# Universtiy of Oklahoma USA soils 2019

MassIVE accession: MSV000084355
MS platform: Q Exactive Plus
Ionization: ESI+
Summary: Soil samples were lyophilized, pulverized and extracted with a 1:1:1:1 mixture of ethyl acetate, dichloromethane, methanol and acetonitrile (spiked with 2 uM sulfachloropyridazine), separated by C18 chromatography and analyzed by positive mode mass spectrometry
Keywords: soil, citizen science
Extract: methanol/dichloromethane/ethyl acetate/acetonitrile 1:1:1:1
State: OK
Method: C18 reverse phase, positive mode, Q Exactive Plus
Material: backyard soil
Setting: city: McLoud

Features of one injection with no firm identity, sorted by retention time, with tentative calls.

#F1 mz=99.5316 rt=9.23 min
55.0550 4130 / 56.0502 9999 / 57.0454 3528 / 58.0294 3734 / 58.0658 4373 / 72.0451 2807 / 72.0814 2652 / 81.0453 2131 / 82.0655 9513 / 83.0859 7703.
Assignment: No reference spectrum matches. No formula scored well.

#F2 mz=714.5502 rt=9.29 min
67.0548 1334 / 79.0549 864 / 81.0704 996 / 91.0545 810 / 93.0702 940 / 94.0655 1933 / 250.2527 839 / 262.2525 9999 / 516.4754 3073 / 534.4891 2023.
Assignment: Tentatively the lipid HexCer 34:2;O3 (C40H75NO9, [M+H]+). Estimated probability 0.60.

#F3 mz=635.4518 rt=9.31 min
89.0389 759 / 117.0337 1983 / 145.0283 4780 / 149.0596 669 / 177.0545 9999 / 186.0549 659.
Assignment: [M+H]+ of C37H62O8; a weak lead is COc1cc(C=CC(=O)OCCCCCCCCCCCCCCCCCCCCCCCC(=O)OCC(O)CO)ccc1O or something close to it. Class: Cinnamic acids and derivatives. Estimated probability 0.54.
Possible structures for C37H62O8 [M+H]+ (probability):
- COc1cc(C=CC(=O)OCCCCCCCCCCCCCCCCCCCCCCCC(=O)OCC(O)CO)ccc1O: 54%
- something else: 46%

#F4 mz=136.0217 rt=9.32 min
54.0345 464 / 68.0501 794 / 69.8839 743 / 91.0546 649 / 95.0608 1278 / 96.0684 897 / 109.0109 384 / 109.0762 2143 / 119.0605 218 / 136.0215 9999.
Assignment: Best ion formula, uncertain: C7H6NS+. The call may need more than this one scan.

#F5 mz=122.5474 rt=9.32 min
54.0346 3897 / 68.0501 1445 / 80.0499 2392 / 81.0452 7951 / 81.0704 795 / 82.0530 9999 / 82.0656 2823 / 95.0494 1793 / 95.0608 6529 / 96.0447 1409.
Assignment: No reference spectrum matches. No formula scored well.

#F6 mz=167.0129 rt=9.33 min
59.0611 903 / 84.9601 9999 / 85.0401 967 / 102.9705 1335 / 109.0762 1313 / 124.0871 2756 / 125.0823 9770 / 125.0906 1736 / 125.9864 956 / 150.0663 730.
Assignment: Likely inorganic or metal-containing ion. This scan alone may not settle the call. Estimated probability 0.78.

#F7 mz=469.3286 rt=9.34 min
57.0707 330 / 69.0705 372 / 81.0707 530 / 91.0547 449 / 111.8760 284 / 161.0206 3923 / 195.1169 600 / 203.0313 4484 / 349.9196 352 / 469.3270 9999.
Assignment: Best ion formula, uncertain: C28H46NaO4+. This ion alone may not settle the call. Estimated probability 0.67.

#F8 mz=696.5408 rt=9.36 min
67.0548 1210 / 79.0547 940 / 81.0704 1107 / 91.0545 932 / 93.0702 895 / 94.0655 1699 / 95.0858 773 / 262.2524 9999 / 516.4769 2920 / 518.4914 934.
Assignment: Tentatively the lipid HexCer 34:3;O2 (C40H73NO8, [M+H]+). Estimated probability 0.56.

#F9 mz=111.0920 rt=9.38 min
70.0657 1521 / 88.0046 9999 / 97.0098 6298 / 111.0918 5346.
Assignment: The ion is C6H11N2+. This scan alone may not settle the call. Some main peaks are unassigned, so the spectrum may be mixed.

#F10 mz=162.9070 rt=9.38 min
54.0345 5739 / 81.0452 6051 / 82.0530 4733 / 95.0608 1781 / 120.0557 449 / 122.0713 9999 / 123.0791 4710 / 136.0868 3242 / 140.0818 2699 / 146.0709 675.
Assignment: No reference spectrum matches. No formula scored well.

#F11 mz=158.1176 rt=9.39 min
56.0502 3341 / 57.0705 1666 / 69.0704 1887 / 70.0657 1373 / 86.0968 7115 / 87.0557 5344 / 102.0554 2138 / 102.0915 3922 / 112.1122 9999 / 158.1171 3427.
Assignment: Likely formula C8H15NO2 ([M+H]+, ion C8H16NO2+). Estimated probability 0.86.
Possible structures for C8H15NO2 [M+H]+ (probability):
- 2-(ethenylamino)-4-methylpentanoic acid, C=CNC(CC(C)C)C(=O)O: 13%
- 2-methyl-4-(2-methylpropyl)-1,3-oxazolidin-5-one, CC(C)CC1NC(C)OC1=O: 4%
- something else: 83%

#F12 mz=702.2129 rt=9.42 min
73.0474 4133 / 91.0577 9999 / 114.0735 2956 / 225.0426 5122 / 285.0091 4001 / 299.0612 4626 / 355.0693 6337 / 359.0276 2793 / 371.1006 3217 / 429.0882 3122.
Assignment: Likely siloxane background ion. Estimated probability 0.95.

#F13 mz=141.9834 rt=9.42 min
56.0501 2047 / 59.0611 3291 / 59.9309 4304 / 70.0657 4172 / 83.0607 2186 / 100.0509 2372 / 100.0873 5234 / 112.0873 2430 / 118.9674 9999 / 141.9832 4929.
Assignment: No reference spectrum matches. No formula scored well.

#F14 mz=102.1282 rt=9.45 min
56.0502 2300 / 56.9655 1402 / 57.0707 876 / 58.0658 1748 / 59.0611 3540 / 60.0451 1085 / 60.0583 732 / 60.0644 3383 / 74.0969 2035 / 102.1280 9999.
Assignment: The ion is C6H16N+.

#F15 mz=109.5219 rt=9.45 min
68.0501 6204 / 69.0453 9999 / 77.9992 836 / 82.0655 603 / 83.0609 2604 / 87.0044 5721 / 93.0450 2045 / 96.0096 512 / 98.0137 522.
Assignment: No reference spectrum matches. No formula scored well.
